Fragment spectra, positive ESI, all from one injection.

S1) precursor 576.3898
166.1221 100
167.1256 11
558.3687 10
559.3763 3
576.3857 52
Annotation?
Tentative composition C33H54NO7+. A better scan would help confirm this. RT = 6.0 min.
Peaks:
- 166.1221 C10H16NO+
- 576.3857 precursor

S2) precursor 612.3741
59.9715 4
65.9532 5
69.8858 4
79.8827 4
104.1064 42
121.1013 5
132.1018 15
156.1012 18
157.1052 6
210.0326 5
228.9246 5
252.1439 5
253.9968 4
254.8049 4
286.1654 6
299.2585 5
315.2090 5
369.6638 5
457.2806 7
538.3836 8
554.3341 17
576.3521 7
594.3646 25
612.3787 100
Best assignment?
Losses from the precursor: 2 H2O to 576.3521. By mass alone: 156.1012 C8H14NO2+, 132.1018 C6H14NO2+, 121.1013 C9H13+, 104.1064 C5H14NO+. RT = 6.1 min

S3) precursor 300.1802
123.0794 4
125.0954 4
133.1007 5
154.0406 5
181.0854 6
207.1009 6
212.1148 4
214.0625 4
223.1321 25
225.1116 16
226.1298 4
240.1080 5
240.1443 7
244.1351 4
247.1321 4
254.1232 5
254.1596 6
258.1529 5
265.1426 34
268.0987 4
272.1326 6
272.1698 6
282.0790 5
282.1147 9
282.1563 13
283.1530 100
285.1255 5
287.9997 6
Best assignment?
Ion C15H26NO5+, likely [M+NH4]+ of C15H22O5; structure open. RT = 6.1 min.
Peaks:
- 133.1007 C10H13+ (loss of C5H13NO5)
- 181.0854 C10H13O3+ (loss of C5H13NO2)
- 207.1009 C12H15O3+ (loss of C3H11NO2)
- 223.1321 C13H19O3+ (loss of C2H7NO2)
- 225.1116 C12H17O4+ (loss of C3H9NO)
- 247.1321 C15H19O3+ (loss of 2 H2O + NH3)
- 265.1426 C15H21O4+ (loss of H2O + NH3)
- 283.1530 C15H23O5+ (loss of NH3)

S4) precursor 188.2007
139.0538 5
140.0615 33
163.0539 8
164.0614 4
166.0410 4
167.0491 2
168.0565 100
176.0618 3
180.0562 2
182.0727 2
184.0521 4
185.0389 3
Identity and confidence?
Ion formula C11H26NO+; adduct and structure open. A better scan would help confirm this. RT = 6.1 min

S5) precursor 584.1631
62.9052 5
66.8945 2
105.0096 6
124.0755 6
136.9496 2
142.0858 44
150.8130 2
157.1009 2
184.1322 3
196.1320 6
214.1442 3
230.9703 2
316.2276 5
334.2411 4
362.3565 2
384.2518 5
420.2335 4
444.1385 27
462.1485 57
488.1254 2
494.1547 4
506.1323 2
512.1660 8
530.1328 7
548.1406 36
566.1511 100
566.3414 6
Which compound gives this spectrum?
Losses from the precursor: H2O to 566.1511, 2 H2O to 548.1406. By mass alone: 142.0858 C7H12NO2+, 124.0755 C7H10NO+. RT = 6.1 min

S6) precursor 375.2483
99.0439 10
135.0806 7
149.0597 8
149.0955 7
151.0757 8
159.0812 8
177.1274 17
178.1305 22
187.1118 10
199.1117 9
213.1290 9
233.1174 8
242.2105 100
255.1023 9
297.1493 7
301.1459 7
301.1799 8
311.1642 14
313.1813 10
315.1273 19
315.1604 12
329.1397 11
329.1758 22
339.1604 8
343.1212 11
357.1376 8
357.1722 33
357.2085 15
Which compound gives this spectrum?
By mass alone: 149.0955 C10H13O+, 99.0439 C5H7O2+. RT = 6.1 min

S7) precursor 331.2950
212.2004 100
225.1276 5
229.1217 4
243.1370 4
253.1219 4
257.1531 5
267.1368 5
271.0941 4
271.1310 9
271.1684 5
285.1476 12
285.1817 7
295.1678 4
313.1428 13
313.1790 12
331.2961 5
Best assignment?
Tentative composition C18H39N2O3+. RT = 6.1 min.
Peaks:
- 212.2004 C13H26NO+ (loss of C5H13NO2)
- 331.2961 precursor

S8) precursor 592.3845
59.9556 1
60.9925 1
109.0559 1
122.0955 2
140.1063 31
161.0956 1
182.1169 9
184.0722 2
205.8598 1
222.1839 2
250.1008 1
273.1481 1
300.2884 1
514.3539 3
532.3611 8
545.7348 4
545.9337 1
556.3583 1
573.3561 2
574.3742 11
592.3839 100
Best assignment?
Tentative composition C33H54NO8+. RT = 6.2 min.
Peaks:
- 122.0955 C8H12N+
- 140.1063 C8H14NO+
- 182.1169 C10H16NO2+
- 222.1839 C14H24NO+
- 532.3611 C31H50NO6+ (loss of C2H4O2)
- 592.3839 precursor

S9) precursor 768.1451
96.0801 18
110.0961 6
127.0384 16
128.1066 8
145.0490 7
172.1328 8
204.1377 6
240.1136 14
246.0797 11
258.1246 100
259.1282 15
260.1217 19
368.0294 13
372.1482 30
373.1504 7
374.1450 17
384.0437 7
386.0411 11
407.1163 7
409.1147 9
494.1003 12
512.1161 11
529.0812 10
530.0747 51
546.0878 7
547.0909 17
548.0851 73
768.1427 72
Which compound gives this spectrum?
By mass alone: 172.1328 C9H18NO2+, 145.0490 C6H9O4+, 128.1066 C7H14NO+, 127.0384 C6H7O3+, 110.0961 C7H12N+, 96.0801 C6H10N+. RT = 6.3 min

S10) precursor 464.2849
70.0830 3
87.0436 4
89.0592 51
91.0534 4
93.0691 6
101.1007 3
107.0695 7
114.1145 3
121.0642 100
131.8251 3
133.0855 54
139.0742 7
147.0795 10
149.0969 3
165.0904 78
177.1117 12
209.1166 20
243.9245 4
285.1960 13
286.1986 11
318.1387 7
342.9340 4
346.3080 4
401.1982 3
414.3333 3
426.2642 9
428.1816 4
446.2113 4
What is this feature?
[M+NH4]+ of C22H38O9; best candidate, uncertain: OCCOCCOCCOCCOCCOCCOCCOCCOc1ccccc1. RT = 6.3 min.
Ranked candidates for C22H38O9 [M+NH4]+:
- 0.65 OCCOCCOCCOCCOCCOCCOCCOCCOc1ccccc1
- 0.35 none of these
Peaks:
- 89.0592 C4H9O2+
- 91.0534 C7H7+
- 93.0691 C7H9+
- 107.0695 C4H11O3+
- 121.0642 C8H9O+
- 133.0855 C6H13O3+
- 139.0742 C8H11O2+
- 147.0795 C10H11O+
- 165.0904 C10H13O2+
- 177.1117 C8H17O4+
- 209.1166 C12H17O3+

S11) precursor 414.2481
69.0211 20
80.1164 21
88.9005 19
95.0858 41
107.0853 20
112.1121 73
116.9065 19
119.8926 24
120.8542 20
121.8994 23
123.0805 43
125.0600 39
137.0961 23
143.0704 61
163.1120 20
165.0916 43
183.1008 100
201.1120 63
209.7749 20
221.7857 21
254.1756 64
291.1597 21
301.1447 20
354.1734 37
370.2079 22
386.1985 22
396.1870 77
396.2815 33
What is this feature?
Tentative composition C21H36NO7+. RT = 6.3 min

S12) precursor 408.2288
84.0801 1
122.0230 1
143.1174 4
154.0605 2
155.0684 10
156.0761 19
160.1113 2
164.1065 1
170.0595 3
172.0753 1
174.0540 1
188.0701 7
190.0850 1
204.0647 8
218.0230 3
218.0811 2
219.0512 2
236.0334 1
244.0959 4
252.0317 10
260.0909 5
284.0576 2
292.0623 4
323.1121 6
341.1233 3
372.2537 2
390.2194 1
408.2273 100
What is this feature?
By mass alone: 164.1065 C10H14NO+, 160.1113 C11H14N+, 156.0761 C6H10N3O2+, 154.0605 C6H8N3O2+, 143.1174 C7H15N2O+, 84.0801 C5H10N+. RT = 6.4 min

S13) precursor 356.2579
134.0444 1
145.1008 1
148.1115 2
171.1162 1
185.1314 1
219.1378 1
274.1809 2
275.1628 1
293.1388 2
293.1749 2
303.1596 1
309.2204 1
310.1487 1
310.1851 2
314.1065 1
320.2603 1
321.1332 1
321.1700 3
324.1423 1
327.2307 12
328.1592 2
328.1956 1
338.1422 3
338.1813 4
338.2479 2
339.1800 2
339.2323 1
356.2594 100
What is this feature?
By mass alone: 171.1162 C13H15+, 148.1115 C10H14N+, 145.1008 C11H13+. RT = 6.4 min

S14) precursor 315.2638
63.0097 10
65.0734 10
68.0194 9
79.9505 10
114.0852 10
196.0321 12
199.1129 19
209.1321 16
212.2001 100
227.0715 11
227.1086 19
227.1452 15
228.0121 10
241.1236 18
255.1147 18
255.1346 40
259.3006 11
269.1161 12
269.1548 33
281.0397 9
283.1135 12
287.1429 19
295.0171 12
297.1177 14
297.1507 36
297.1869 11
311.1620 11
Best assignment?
Tentative composition C17H35N2O3+. RT = 6.4 min

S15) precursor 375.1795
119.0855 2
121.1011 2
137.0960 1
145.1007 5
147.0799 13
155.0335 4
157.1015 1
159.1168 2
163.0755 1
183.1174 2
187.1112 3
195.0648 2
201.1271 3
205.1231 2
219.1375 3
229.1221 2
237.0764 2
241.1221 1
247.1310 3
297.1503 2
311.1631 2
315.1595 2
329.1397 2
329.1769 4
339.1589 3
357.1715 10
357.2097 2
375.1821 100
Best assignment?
Losses from the precursor: CH2O2 + H2O to 311.1631, C6H10O4 to 229.1221. By mass alone: 159.1168 C12H15+, 155.0335 C7H7O4+, 145.1007 C11H13+, 137.0960 C9H13O+, 121.1011 C9H13+, 119.0855 C9H11+. RT = 6.4 min

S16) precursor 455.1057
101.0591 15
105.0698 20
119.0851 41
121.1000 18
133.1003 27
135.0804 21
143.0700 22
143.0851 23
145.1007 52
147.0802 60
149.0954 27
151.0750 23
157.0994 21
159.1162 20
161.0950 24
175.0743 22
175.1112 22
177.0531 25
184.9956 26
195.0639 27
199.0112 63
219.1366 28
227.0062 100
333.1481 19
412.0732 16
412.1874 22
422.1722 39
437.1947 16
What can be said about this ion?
Formula candidates: C15H24N2O12P+, score 0.60; C20H20N2NaO9+, score 0.27. The first would be C15H23N2O12P as [M+H]+. If C15H24N2O12P+: assigned ions: 227.0062 C4H8N2O7P+, 219.1366 C14H19O2+, 199.0112 C3H8N2O6P+, 195.0639 C10H11O4+, 184.9956 C2H6N2O6P+, 177.0531 C10H9O3+, 175.1112 C12H15O+, 175.0743 C11H11O2+, 161.0950 C11H13O+, 159.1162 C12H15+, 151.0750 C9H11O2+, 149.0954 C10H13O+, 147.0802 C10H11O+, 145.1007 C11H13+, 143.0851 C11H11+, 143.0700 C7H11O3+, 135.0804 C9H11O+, 133.1003 C10H13+, 121.1000 C9H13+, 119.0851 C9H11+, 105.0698 C8H9+, 101.0591 C5H9O2+. RT = 6.5 min

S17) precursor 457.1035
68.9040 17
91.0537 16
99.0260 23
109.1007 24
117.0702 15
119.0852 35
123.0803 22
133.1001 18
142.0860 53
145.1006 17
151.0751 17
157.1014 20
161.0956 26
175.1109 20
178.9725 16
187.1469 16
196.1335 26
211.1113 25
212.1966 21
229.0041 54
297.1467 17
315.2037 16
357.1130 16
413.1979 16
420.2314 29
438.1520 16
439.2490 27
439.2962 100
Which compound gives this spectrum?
By mass alone: 151.0751 C9H11O2+, 145.1006 C11H13+, 142.0860 C7H12NO2+, 133.1001 C10H13+, 123.0803 C8H11O+, 119.0852 C9H11+, 109.1007 C8H13+, 91.0537 C7H7+. RT = 6.5 min

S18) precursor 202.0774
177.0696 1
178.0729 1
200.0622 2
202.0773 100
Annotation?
Probably not a sample metabolite as such: calcium adduct ion, CaC10H14N2+. RT = 6.5 min

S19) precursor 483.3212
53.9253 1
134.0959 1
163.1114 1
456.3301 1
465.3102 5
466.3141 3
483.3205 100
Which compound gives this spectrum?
Tentative composition C29H43N2O4+. RT = 6.5 min.
Peaks:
- 134.0959 C9H12N+
- 163.1114 C11H15O+
- 465.3102 C29H41N2O3+ (loss of H2O)
- 483.3205 precursor

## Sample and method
Source given for the study: environmental samples
Instrument: LTQ Orbitrap Elite
Study design: Marine dissolved organic matter was collected from a pier over a diel cycle in 2022 and profiled by non-targeted LC-MS/MS in positive mode.
Sample metadata: extract: PPL solid-phase extraction; setting: coastal pier, diel sampling; method: positive mode DDA LC-MS/MS, LTQ Orbitrap Elite; material: seawater dissolved organic matter
Study: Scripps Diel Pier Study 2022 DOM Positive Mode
